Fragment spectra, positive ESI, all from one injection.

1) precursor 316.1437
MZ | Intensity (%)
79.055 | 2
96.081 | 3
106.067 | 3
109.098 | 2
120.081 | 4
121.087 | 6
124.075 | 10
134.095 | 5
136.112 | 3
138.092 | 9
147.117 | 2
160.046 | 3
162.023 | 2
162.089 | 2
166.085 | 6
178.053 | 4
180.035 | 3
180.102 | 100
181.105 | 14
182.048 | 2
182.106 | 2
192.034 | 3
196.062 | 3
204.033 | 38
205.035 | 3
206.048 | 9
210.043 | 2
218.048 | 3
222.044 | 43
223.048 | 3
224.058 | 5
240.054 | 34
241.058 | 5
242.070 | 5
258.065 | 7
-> Probably not a sample metabolite as such: calcium adduct ion, CaC13H26NO5+. It comes off at 5.5 min.

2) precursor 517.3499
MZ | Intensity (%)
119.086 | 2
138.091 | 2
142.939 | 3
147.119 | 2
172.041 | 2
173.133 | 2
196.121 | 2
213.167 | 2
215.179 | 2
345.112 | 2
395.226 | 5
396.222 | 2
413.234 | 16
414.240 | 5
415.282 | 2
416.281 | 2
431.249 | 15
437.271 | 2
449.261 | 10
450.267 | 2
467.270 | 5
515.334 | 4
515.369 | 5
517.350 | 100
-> Ion formula probably C29H50NaO6+. It comes off at 5.7 min.

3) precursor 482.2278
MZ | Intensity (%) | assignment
105.070 | 7 | C8H9+
107.086 | 7 | C8H11+
119.085 | 5 | 
126.021 | 17 | 
133.101 | 6 | C10H13+
135.118 | 15 | C10H15+
147.116 | 8 | 
152.071 | 59 | C8H10NO2+
153.073 | 6 | 
159.114 | 9 | 
161.131 | 6 | 
163.150 | 5 | 
166.086 | 7 | C9H12NO2+
187.151 | 5 | 
194.082 | 67 | C10H12NO3+
195.085 | 9 | 
201.161 | 6 | 
215.175 | 6 | C11H23N2O2+
229.131 | 24 | 
241.193 | 7 | 
289.155 | 100 | C16H21N2O3+
290.154 | 32 | C20H20NO+
301.155 | 93 | C17H21N2O3+
302.156 | 27 | 
323.277 | 12 | 
341.287 | 14 | 
355.196 | 5 | 
358.198 | 6 | 
411.292 | 10 | 
428.315 | 7 | 
437.265 | 41 | 
438.264 | 11 | 
445.297 | 5 | 
463.276 | 12 | 
466.301 | 31 | 
468.303 | 5 | 
-> Likely formula C26H31N3O6 ([M+H]+, ion C26H32N3O6+). It comes off at 5.7 min.

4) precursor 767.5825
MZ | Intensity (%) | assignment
135.117 | 4 | 
147.117 | 2 | 
161.132 | 3 | 
215.180 | 3 | 
221.153 | 3 | 
247.171 | 2 | 
261.186 | 3 | 
321.258 | 3 | 
339.268 | 14 | C24H35O+
340.272 | 4 | 
357.279 | 100 | C24H37O2+
358.283 | 24 | 
359.285 | 4 | 
375.290 | 6 | C24H39O3+
-> [M+H]+ of C48H78O7; a weak lead is CC(CCC(=O)OC1CCC2(C)C(CCC3C2CC(O)C2(C)C(C(C)CCC(=O)O)CCC32)C1)C1CCC2C3CCC4CC(O)CCC4(C)C3CC(O)C12C or something close to it. Class: Steroids and steroid derivatives. It comes off at 5.7 min.
Chance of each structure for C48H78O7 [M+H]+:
  CC(CCC(=O)OC1CCC2(C)C(C1)CC(O)C1C2CCC2(C)C(C(C)CCC(=O)O)CCC12)C1CCC2C3C(O)CC4CC(O)CCC4(C)C3CCC12C: 12%
  CC(CCC(=O)OC1CCC2(C)C(CCC3C2CC(O)C2(C)C(C(C)CCC(=O)O)CCC32)C1)C1CCC2C3CCC4CC(O)CCC4(C)C3CC(O)C12C: 8%
  CC(CCC(=O)O)C1CCC2C3C(O)CC4CC(OC(=O)CCC(C)C5CCC6C7CCC8CC(O)CCC8(C)C7CC(O)C56C)CCC4(C)C3CCC12C: 3%
  CC(CCC(=O)OC1CCC2(C)C(C1)CC(O)C1C2CCC2(C)C(C(C)CCC(=O)O)CCC12)C1CCC2C3CC(O)C4CC(O)CCC4(C)C3CCC12C: 3%
  CC(CCC(=O)OC1CC2CC(O)CCC2(C)C2CCC3(C)C(C(C)CCC(=O)O)CCC3C12)C1CCC2C3C(O)CC4CC(O)CCC4(C)C3CCC12C: 3%
  none of these: 71%

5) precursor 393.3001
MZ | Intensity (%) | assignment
95.086 | 7 | C7H11+
105.070 | 5 | C8H9+
107.085 | 10 | C8H11+
109.101 | 6 | C8H13+
119.086 | 9 | C9H11+
121.101 | 8 | C9H13+
131.086 | 7 | C10H11+
133.101 | 11 | C10H13+
135.117 | 6 | C10H15+
143.085 | 5 | C11H11+
145.101 | 58 | C11H13+
146.105 | 6 | 
147.117 | 17 | C11H15+
149.132 | 23 | C11H17+
159.117 | 14 | C12H15+
161.133 | 12 | C12H17+
163.148 | 6 | C12H19+
171.117 | 6 | C13H15+
173.133 | 8 | C13H17+
185.132 | 9 | C14H17+
187.148 | 8 | C14H19+
199.148 | 25 | C15H19+
201.164 | 19 | C15H21+
213.164 | 19 | C16H21+
215.179 | 24 | C16H23+
227.143 | 8 | 
227.180 | 15 | 
245.154 | 10 | 
309.258 | 100 | C23H33+ loss of CH8O4
310.262 | 24 | 
319.242 | 9 | 
327.268 | 6 | C23H35O+ loss of CH6O3
337.252 | 22 | 
355.263 | 51 | 
356.266 | 13 | 
373.273 | 5 | 
-> [M+H]+ of C24H40O4; a weak lead is Deoxycholic acid, CC(CCC(=O)O)C1CCC2C3CCC4CC(O)CCC4(C)C3CC(O)C12C or something close to it. Class: Steroids and steroid derivatives. It comes off at 5.8 min.
Chance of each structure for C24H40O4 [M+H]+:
  Deoxycholic acid, CC(CCC(=O)O)C1CCC2C3CCC4CC(O)CCC4(C)C3CC(O)C12C: 14%
  Isodeoxycholic acid, CC(CCC(=O)O)C1CCC2C3C(O)CC4CCCCC4(C)C3CC(O)C12C: 4%
  none of these: 82%

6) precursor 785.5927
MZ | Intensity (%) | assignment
145.102 | 3 | 
149.132 | 3 | 
215.179 | 4 | C16H23+
245.154 | 3 | 
247.169 | 3 | 
309.258 | 57 | C23H33+
310.262 | 22 | 
311.265 | 3 | 
319.243 | 3 | 
327.270 | 3 | 
337.253 | 21 | C24H33O+
338.257 | 8 | 
339.267 | 6 | 
355.263 | 89 | C24H35O2+
356.267 | 36 | 
357.279 | 40 | C24H37O2+
358.282 | 10 | 
373.274 | 100 | C24H37O3+
374.277 | 42 | 
375.283 | 8 | 
391.284 | 43 | C24H39O4+
392.288 | 19 | 
393.291 | 3 | 
-> Ion formula probably C48H81O8+. It comes off at 5.8 min.

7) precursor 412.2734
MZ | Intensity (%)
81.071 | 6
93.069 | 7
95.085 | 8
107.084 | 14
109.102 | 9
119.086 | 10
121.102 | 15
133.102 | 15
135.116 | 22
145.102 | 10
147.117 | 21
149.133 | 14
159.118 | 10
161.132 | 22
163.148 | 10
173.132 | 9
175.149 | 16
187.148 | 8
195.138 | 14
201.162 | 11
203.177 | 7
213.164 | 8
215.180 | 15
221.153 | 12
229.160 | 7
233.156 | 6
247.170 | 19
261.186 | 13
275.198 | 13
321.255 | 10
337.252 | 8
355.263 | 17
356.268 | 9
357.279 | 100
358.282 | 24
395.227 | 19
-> Small ions: 173.132 C13H17+, 163.148 C12H19+, 161.132 C12H17+, 149.133 C11H17+, 147.117 C11H15+, 133.102 C10H13+, 121.102 C9H13+, 119.086 C9H11+, 95.085 C7H11+. It comes off at 6.2 min.

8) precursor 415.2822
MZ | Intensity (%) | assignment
95.085 | 8 | 
97.101 | 7 | C7H13+
105.070 | 10 | C8H9+
107.086 | 17 | C8H11+
109.101 | 11 | C8H13+
119.086 | 11 | C9H11+
121.101 | 8 | C9H13+
123.117 | 7 | C9H15+
131.086 | 11 | C10H11+
133.101 | 15 | C10H13+
135.117 | 12 | C10H15+
145.101 | 26 | C11H13+
147.117 | 19 | C11H15+
159.117 | 24 | C12H15+
161.132 | 20 | C12H17+
171.116 | 11 | C13H15+
173.132 | 14 | C13H17+
185.133 | 10 | C14H17+
199.148 | 15 | C15H19+
201.164 | 7 | C15H21+
213.165 | 22 | C16H21+
215.180 | 9 | C16H23+
227.180 | 16 | C17H23+
241.195 | 11 | C18H25+
254.204 | 11 | 
255.211 | 21 | C19H27+
287.200 | 8 | 
289.215 | 14 | C17H30NaO2+
303.233 | 8 | 
315.232 | 7 | C21H31O2+
357.277 | 22 | C22H38NaO2+ loss of C2H2O2
395.292 | 8 | 
397.310 | 100 | 
398.314 | 27 | 
413.265 | 15 | 
415.281 | 52 | precursor
-> Ion formula C24H40NaO4+; adduct and structure open. Class: Steroids and steroid derivatives. It comes off at 6.2 min.

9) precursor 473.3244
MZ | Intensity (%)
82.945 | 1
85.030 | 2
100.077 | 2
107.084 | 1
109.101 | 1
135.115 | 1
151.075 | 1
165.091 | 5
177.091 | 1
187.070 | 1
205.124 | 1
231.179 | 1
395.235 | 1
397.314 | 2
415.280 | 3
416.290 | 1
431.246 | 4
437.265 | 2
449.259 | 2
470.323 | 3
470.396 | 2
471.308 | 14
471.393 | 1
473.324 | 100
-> Ion formula C27H46NaO5+; adduct and structure open. A better scan would help confirm this. It comes off at 6.3 min.

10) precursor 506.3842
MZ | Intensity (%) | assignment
86.097 | 29 | C5H12N+
97.102 | 9 | 
109.099 | 12 | 
119.085 | 7 | C9H11+
121.101 | 16 | C9H13+
132.102 | 100 | C6H14NO2+
133.103 | 22 | 
135.116 | 28 | C10H15+
145.101 | 10 | C11H13+
147.116 | 11 | C11H15+
149.133 | 8 | C11H17+
159.116 | 20 | C12H15+
161.133 | 13 | C12H17+
165.090 | 13 | 
173.133 | 12 | C13H17+
187.148 | 11 | C14H19+
189.129 | 8 | 
199.148 | 11 | C15H19+
201.167 | 11 | 
211.149 | 24 | C16H19+
213.162 | 9 | 
214.142 | 19 | 
215.176 | 29 | 
225.164 | 14 | C17H21+
227.175 | 8 | 
229.158 | 15 | C16H21O+
229.194 | 11 | C17H25+
231.174 | 8 | C16H23O+
239.181 | 9 | 
321.258 | 53 | 
322.261 | 13 | 
339.268 | 65 | 
340.273 | 19 | 
431.250 | 8 | 
470.363 | 74 | C30H48NO3+ loss of 2 H2O
471.369 | 36 | 
-> Likely leucinodeoxycholic acid, CC(C)CC(NC(=O)CCC(C)C1CCC2C3CCC4CC(O)CCC4(C)C3CC(O)C12C)C(=O)O or a close isomer (C30H51NO5, [M+H]+). Class: Steroids and steroid derivatives. It comes off at 6.4 min.
Chance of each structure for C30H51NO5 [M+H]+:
  leucinodeoxycholic acid, CC(C)CC(NC(=O)CCC(C)C1CCC2C3CCC4CC(O)CCC4(C)C3CC(O)C12C)C(=O)O: 74%
  Ile-DCA, CCC(C)C(NC(=O)CCC(C)C1CCC2C3CCC4CC(O)CCC4(C)C3CC(O)C12C)C(=O)O: 3%
  none of these: 23%

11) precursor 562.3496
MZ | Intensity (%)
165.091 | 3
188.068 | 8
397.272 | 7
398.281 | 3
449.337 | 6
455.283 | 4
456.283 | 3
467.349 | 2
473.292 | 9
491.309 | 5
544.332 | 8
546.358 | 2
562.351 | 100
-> Ion formula C33H49NNaO5+; adduct and structure open. It comes off at 6.4 min.

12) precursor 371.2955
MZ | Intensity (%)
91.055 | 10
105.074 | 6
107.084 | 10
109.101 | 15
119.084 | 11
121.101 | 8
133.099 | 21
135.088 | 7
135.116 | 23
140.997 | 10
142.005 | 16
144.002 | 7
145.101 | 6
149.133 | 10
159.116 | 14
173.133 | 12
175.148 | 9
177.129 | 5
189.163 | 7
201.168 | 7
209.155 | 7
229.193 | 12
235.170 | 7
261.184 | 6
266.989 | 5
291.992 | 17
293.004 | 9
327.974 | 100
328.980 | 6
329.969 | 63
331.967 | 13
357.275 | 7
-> Small ions: 173.133 C13H17+, 159.116 C12H15+, 145.101 C11H13+, 121.101 C9H13+. It comes off at 6.5 min.

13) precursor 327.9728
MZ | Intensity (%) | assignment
87.994 | 2 | C3H3ClN+
113.003 | 3 | 
114.012 | 5 | C2H6ClFNO+
114.994 | 6 | C5H4ClO+
116.990 | 8 | C5H3ClF+
118.988 | 2 | C2H3ClF3+
127.987 | 2 | 
128.995 | 6 | 
140.998 | 9 | 
142.005 | 51 | C6H5ClNO+
142.991 | 3 | 
143.010 | 5 | 
144.002 | 21 | 
150.999 | 3 | 
162.976 | 4 | C6H2ClF2O+
176.974 | 7 | C6H5Cl2NO+•
177.987 | 3 | C6H3ClF2NO+
179.979 | 5 | C6H5Cl2FN+
264.985 | 35 | C8H4ClF6O+ loss of CH2ClN
266.981 | 12 | 
291.996 | 55 | C9H5ClF6NO+ loss of HCl
293.003 | 23 | 
293.998 | 7 | 
295.002 | 4 | 
327.973 | 100 | precursor
-> Likely formula C9H5Cl2F6NO ([M+H]+, ion C9H6Cl2F6NO+). It comes off at 6.5 min.
Chance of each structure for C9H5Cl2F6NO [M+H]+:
  2,5-dichloro-4-(1,1,2,3,3,3-hexafluoropropoxy)aniline, Nc1cc(Cl)c(OC(F)(F)C(F)C(F)(F)F)cc1Cl: 48%
  Nc1c(Cl)cc(OC(F)(F)C(F)C(F)(F)F)cc1Cl (in silico): 3%
  none of these: 49%

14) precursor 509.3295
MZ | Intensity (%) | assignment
137.095 | 2 | 
165.091 | 79 | C10H13O2+
166.094 | 7 | 
173.097 | 2 | 
187.112 | 3 | 
205.122 | 29 | C13H17O2+
206.124 | 3 | 
245.048 | 100 | C10H13O5S+
246.050 | 12 | 
247.047 | 2 | 
265.175 | 3 | 
285.079 | 26 | C13H17O5S+
286.083 | 5 | 
-> Likely formula C29H48O5S ([M+H]+, ion C29H49O5S+). It comes off at 6.6 min.
Chance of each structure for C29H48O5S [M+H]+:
  Cc1c(C)c2c(c(C)c1OS(=O)(=O)O)CCC(C)(C=CCC(C)CCCC(C)CCCC(C)C)O2 (in silico): 10%
  none of these: 90%

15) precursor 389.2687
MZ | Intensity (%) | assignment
83.086 | 4 | 
107.086 | 4 | C8H11+
111.078 | 4 | 
117.072 | 4 | 
121.103 | 8 | 
123.116 | 4 | 
125.098 | 4 | 
135.079 | 6 | 
137.097 | 5 | C9H13O+
139.111 | 4 | 
149.096 | 19 | C10H13O+
151.076 | 8 | C9H11O2+
159.117 | 3 | 
165.091 | 100 | C10H13O2+
166.094 | 17 | 
173.130 | 4 | 
175.114 | 7 | 
175.146 | 5 | 
177.089 | 27 | 
178.095 | 4 | 
189.092 | 11 | C12H13O2+
189.126 | 4 | 
191.107 | 14 | C12H15O2+
192.111 | 4 | 
199.112 | 7 | C14H15O+
201.128 | 6 | 
203.108 | 19 | 
203.143 | 6 | C14H19O+
205.123 | 15 | C13H17O2+
206.124 | 4 | 
216.126 | 3 | 
217.122 | 7 | C14H17O2+
219.136 | 4 | 
231.139 | 12 | C15H19O2+
343.263 | 6 | C23H35O2+ loss of CH2O2
344.264 | 4 | 
-> Likely formula C24H36O4 ([M+H]+, ion C24H37O4+). It comes off at 6.8 min.
Chance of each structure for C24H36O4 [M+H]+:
  CC(=CCCC(C)CCCC1(C)CCc2c(C)c(O)c(C)c(C)c2O1)C(=O)O (in silico): 15%
  CCCCCCCC=CC1(C)CCc2c(C)c(OCC(=O)O)c(C)c(C)c2O1: 9%
  none of these: 76%

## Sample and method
Organism or sample type: Acinonyx jubatus
Acquired on: maXis
This injection: health: healthy; method: C18 positive ESI maXis; material: feces; treatment: diet change to new meat diet
Data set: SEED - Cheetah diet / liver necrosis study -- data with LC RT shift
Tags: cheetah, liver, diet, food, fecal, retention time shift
